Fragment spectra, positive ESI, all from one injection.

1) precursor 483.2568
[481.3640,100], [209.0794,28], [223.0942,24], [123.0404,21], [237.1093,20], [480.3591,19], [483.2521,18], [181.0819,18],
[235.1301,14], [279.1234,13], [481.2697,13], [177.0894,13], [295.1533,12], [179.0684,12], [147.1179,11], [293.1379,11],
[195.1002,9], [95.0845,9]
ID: Small ions: 147.1179 C11H15+. Observed at 8.8 min.

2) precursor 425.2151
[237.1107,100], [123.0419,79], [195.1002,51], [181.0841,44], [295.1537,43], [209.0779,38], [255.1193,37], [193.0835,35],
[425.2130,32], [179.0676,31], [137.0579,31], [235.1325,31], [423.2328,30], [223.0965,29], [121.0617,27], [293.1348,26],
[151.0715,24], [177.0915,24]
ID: C20H34NaO8+; most likely C20H34O8 as [M+Na]+. No structure assigned. Estimated probability 0.89. Observed at 10.4 min.
Peaks: 223.0965 C12H15O4+; 293.1348 C14H22NaO5+; 425.2130 C20H34NaO8+ (precursor)

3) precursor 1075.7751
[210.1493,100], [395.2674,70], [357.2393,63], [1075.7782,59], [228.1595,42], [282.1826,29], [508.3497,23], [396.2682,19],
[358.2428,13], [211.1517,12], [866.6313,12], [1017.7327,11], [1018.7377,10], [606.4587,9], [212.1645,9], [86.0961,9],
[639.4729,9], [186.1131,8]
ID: [M+H]+ of C57H102N8O11; probably CCC(C)CC(C)CC(C)CC1NC(=O)C(C(C)C)N(C)C(=O)C(C(C)CC)OC(=O)C(C(C)(C)O)N(C)C(=O)C(CC(C)C)NC(=O)C(C(C)C)N(C)C(=O)C(C(C)CC)NC(=O)C2CCCN2C(=O)CN(C)C1=O or a near isomer. Likely class: Peptidomimetics. Estimated probability 0.74. Observed at 8.9 min.
Peaks: 86.0961 C5H12N+; 186.1131 C9H16NO3+; 210.1493 C12H20NO2+; 212.1645 C12H22NO2+; 228.1595 C12H22NO3+; 282.1826 C14H24N3O3+; 1017.7327 C54H97N8O10+ (C3H6O lost); 1018.7377 C56H100N5O11+ (CH3N3 lost); 1075.7782 C57H103N8O11+ (precursor)
Structure candidates for C57H102N8O11 [M+H]+, most likely first: CCC(C)CC(C)CC(C)CC1NC(=O)C(C(C)C)N(C)C(=O)C(C(C)CC)OC(=O)C(C(C)(C)O)N(C)C(=O)C(CC(C)C)NC(=O)C(C(C)C)N(C)C(=O)C(C(C)CC)NC(=O)C2CCCN2C(=O)CN(C)C1=O: 0.74; other: 0.26

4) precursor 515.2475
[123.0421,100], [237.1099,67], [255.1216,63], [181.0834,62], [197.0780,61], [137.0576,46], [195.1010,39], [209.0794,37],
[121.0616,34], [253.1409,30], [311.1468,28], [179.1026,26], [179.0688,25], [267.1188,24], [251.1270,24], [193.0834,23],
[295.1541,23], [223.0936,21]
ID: Tentative composition C21H35N6O9+. This spectrum alone may not be enough to confirm it. Estimated probability 0.66. Observed at 10.6 min.
Peaks: 179.1026 C6H15N2O4+; 251.1270 C14H19O4+

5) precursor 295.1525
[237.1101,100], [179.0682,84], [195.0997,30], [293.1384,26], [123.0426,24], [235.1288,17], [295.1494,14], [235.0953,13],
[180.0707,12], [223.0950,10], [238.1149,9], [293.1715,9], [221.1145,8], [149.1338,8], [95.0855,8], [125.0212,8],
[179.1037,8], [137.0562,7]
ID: Tentative composition C14H24NaO5+. Estimated probability 0.80. Observed at 10.3 min.
Peaks: 95.0855 C7H11+; 125.0212 C4H6NaO3+; 179.1037 C9H16NaO2+; 221.1145 C11H18NaO3+ (C3H6O2 lost); 223.0950 C10H16NaO4+ (C4H8O lost); 235.0953 C11H16NaO4+ (C3H8O lost)
Structure candidates for C14H24O5 [M+Na]+, most likely first: 1,2-bis[(4S)-2,2-dimethyl-1,3-dioxolan-4-yl]but-3-en-2-ol, C=CC(O)(CC1COC(C)(C)O1)C1COC(C)(C)O1: 0.16; other: 0.84

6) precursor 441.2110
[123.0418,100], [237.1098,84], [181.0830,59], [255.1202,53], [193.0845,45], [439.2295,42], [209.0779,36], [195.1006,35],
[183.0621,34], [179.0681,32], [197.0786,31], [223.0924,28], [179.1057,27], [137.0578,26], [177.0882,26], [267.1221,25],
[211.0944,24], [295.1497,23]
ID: C20H34NaO9+; most likely C20H34O9 as [M+Na]+. No structure assigned. A better scan would help confirm this. Estimated probability 0.78. Observed at 10.3 min.
Peaks: 179.1057 C11H15O2+; 211.0944 C9H16NaO4+

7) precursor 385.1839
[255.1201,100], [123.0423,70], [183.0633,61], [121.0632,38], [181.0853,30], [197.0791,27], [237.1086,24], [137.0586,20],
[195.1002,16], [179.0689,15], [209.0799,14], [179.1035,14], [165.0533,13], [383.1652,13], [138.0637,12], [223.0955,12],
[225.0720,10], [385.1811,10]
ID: Tentative composition C17H30NaO8+. Estimated probability 0.60. Observed at 10.5 min.
Peaks: 165.0533 C7H10NaO3+; 179.1035 C9H16NaO2+; 223.0955 C10H16NaO4+; 225.0720 C9H14NaO5+; 385.1811 C17H30NaO8+ (precursor)

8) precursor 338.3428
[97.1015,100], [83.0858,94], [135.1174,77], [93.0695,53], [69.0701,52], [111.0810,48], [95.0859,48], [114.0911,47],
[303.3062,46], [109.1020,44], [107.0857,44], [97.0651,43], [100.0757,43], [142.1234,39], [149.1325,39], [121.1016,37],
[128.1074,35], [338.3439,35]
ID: C22H44NO+; most likely C22H43NO as [M+H]+. No structure assigned. Likely class: Fatty Acyls. Estimated probability 0.95. Observed at 10.2 min.
Peaks: 69.0701 C5H9+; 83.0858 C6H11+; 93.0695 C7H9+; 95.0859 C7H11+; 97.0651 C6H9O+; 97.1015 C7H13+; 100.0757 C5H10NO+; 107.0857 C8H11+; 109.1020 C8H13+; 111.0810 C7H11O+; 114.0911 C6H12NO+; 121.1016 C9H13+; 128.1074 C7H14NO+; 135.1174 C10H15+; 142.1234 C8H16NO+; 149.1325 C11H17+; 303.3062 C22H39+ (H2O + NH3 lost); 338.3439 C22H44NO+ (precursor)

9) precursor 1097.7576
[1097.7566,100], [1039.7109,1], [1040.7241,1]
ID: Tentatively CCC(C)CC(C)CC(C)CC1NC(=O)C(C(C)C)N(C)C(=O)C(C(C)CC)OC(=O)C(C(C)(C)O)N(C)C(=O)C(CC(C)C)NC(=O)C(C(C)C)N(C)C(=O)C(C(C)CC)NC(=O)C2CCCN2C(=O)CN(C)C1=O or a related isomer (C57H102N8O11, [M+Na]+). Likely class: Peptidomimetics. Another ion of the same compound would help confirm this. Estimated probability 0.69. Observed at 9.0 min.
Peaks: 1040.7241 C56H99N5NaO11+ (CH3N3 lost); 1097.7566 C57H102N8NaO11+ (precursor)

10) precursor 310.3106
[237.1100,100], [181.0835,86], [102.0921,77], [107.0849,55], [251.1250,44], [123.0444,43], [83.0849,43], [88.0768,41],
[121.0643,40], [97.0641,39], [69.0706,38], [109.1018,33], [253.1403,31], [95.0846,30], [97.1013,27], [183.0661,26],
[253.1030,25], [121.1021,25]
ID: Tentative composition C20H40NO+. A better scan would help confirm this. Observed at 9.2 min.

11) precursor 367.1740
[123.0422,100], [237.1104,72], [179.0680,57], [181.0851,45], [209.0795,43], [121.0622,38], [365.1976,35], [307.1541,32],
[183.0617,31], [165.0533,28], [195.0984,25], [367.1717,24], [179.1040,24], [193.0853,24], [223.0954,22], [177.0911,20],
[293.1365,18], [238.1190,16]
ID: C17H28NaO7+; most likely C17H28O7 as [M+Na]+. No structure assigned. A better scan would help confirm this. Estimated probability 0.76. Observed at 10.4 min.
Peaks: 165.0533 C7H10NaO3+; 179.1040 C9H16NaO2+; 307.1541 C17H23O5+ (H5NaO2 lost); 367.1717 C17H28NaO7+ (precursor)

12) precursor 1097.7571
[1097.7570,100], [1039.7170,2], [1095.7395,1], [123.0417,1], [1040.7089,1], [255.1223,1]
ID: Ion formula C57H102N8NaO11+; adduct and structure open. Another ion of the same compound would help confirm this. Observed at 8.9 min.

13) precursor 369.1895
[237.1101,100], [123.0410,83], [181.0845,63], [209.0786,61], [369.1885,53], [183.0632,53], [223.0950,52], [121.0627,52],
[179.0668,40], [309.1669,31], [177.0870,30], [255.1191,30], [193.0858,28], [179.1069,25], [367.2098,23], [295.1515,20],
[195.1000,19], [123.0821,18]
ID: C17H30NaO7+; most likely C17H30O7 as [M+Na]+. No structure assigned. Estimated probability 0.80. Observed at 10.3 min.
Peaks: 179.1069 C11H15O2+; 223.0950 C10H16NaO4+; 309.1669 C15H26NaO5+ (C2H4O2 lost); 369.1885 C17H30NaO7+ (precursor)

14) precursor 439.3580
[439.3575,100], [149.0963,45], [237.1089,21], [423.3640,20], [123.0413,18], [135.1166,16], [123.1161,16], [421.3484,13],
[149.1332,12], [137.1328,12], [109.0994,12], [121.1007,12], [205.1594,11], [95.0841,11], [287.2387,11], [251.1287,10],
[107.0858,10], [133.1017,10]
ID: Ion formula C30H47O2+; adduct and structure open. A better scan would help confirm this. Estimated probability 0.97. Observed at 9.0 min.
Peaks: 107.0858 C8H11+; 121.1007 C9H13+; 123.1161 C9H15+; 133.1017 C10H13+; 135.1166 C10H15+; 137.1328 C10H17+; 149.0963 C10H13O+; 149.1332 C11H17+; 205.1594 C14H21O+; 287.2387 C20H31O+; 421.3484 C30H45O+ (H2O lost); 439.3575 C30H47O2+ (precursor)
Structure candidates for C30H46O2 [M+H]+, most likely first: Olean-12-ene-3,11-dione, CC1(C)CCC2(C)CCC3(C)C(=CC(=O)C4C5(C)CCC(=O)C(C)(C)C5CCC43C)C2C1: 0.05; CC1(CO)CCC2(C)CCC3(C)C(=CC(=O)C4C5(C)CC=CC(C)(C)C5CCC43C)C2C1: 0.05; CC1CCC2(C)CCC3(C)C(=CC(=O)C4C5(C)CCC(=O)C(C)(C)C5CCC43C)C2C1C: 0.03; other: 0.87

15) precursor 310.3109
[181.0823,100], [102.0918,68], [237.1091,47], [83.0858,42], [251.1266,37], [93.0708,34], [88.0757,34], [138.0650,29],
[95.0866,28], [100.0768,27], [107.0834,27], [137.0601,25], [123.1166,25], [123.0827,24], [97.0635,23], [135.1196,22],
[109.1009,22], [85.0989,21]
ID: Tentative composition C20H40NO+. Some main peaks are unassigned, so the spectrum may be mixed. Observed at 9.1 min.

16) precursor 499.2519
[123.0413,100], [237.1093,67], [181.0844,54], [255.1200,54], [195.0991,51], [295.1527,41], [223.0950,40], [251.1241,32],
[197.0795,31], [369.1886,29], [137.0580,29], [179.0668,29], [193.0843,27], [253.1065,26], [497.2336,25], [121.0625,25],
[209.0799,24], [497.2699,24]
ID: Tentative formulas, best first: C23H40NaO10+, score 0.14. Observed at 10.1 min.

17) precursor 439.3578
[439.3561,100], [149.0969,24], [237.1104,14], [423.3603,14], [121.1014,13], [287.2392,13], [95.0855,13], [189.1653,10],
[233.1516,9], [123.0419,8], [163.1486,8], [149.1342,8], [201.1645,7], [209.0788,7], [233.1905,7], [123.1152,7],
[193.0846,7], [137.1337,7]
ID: C30H47O2+; most likely C30H46O2 as [M+H]+. No structure assigned. Observed at 9.0 min.

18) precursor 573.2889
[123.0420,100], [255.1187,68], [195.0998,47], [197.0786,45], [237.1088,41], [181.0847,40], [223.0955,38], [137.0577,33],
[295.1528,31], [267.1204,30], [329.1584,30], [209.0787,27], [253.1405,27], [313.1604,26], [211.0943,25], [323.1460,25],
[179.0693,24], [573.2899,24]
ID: Tentative formulas, best first: C26H46NaO12+, score 0.13. Observed at 9.8 min.

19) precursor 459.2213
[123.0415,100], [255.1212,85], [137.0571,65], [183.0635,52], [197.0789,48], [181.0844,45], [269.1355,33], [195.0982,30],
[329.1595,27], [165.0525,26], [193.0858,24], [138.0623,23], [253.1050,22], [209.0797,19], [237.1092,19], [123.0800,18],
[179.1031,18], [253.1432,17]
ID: Tentative composition C20H36NaO10+. Another ion of the same compound would help confirm this. Estimated probability 0.71. Observed at 10.2 min.
Peaks: 123.0800 C8H11O+; 165.0525 C7H10NaO3+; 253.1050 C11H18NaO5+; 253.1432 C14H21O4+; 269.1355 C12H22NaO5+

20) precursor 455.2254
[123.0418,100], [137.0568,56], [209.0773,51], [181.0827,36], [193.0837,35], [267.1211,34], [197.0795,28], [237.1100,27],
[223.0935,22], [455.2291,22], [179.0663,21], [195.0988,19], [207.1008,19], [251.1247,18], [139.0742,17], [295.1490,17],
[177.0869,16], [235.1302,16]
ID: C21H36NaO9+; most likely C21H36O9 as [M+Na]+. No structure assigned. A better scan would help confirm this. Estimated probability 0.76. Observed at 10.4 min.
Peaks: 207.1008 C12H15O3+; 223.0935 C10H16NaO4+; 251.1247 C12H20NaO4+; 455.2291 C21H36NaO9+ (precursor)

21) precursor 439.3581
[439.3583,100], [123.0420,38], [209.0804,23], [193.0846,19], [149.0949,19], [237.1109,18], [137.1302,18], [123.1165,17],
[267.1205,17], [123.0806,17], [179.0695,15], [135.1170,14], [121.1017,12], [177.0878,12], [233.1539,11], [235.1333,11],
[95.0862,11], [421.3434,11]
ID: Ion formula C30H47O2+; adduct and structure open. A better scan would help confirm this. Observed at 9.1 min.

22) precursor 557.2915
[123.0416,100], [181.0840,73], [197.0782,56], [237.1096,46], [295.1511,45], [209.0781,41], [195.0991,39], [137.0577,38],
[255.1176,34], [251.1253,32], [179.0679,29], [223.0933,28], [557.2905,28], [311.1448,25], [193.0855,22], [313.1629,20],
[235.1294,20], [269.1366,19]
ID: Tentative formulas, best first: C26H46NaO11+, score 0.11. Observed at 10.5 min.

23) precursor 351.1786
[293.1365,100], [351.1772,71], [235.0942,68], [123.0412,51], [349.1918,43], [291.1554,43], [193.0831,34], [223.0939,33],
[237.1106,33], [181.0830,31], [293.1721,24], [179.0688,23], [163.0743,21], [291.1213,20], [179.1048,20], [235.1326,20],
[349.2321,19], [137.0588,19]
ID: C17H28NaO6+; most likely C17H28O6 as [M+Na]+. No structure assigned. Estimated probability 0.81. Observed at 10.5 min.
Peaks: 163.0743 C10H11O2+; 179.1048 C9H16NaO2+; 223.0939 C10H16NaO4+; 235.0942 C11H16NaO4+; 291.1213 C14H20NaO5+ (C3H8O lost); 291.1554 C15H24NaO4+ (C2H4O2 lost); 293.1721 C15H26NaO4+ (C2H2O2 lost); 351.1772 C17H28NaO6+ (precursor)

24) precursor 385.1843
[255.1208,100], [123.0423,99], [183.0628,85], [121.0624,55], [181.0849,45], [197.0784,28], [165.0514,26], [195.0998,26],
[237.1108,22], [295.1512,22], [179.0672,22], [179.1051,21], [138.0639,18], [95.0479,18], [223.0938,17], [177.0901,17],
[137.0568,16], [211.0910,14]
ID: Tentative composition C17H30NaO8+. Estimated probability 0.60. Observed at 10.0 min.
Peaks: 165.0514 C7H10NaO3+; 179.1051 C9H16NaO2+; 223.0938 C10H16NaO4+

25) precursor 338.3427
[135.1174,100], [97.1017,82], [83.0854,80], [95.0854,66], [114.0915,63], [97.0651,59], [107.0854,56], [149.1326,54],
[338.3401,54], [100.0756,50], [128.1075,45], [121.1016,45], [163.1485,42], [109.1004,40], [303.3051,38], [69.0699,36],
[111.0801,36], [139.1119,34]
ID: C22H44NO+; most likely C22H43NO as [M+H]+. No structure assigned. Estimated probability 0.96. Observed at 9.7 min.
Peaks: 69.0699 C5H9+; 83.0854 C6H11+; 95.0854 C7H11+; 97.0651 C6H9O+; 97.1017 C7H13+; 100.0756 C5H10NO+; 107.0854 C8H11+; 109.1004 C8H13+; 111.0801 C7H11O+; 114.0915 C6H12NO+; 121.1016 C9H13+; 128.1075 C7H14NO+; 135.1174 C10H15+; 139.1119 C9H15O+; 149.1326 C11H17+; 163.1485 C12H19+; 303.3051 C22H39+ (H2O + NH3 lost); 338.3401 C22H44NO+ (precursor)

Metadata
Organism: Ceratotherium simum simum
MS platform: maXis
Preparation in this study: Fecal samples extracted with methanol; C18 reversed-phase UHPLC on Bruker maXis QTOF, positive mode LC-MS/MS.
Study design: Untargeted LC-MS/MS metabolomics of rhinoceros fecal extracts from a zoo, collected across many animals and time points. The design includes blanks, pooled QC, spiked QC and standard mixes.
Extract: methanol
Method: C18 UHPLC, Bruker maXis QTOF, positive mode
Material: feces
Project: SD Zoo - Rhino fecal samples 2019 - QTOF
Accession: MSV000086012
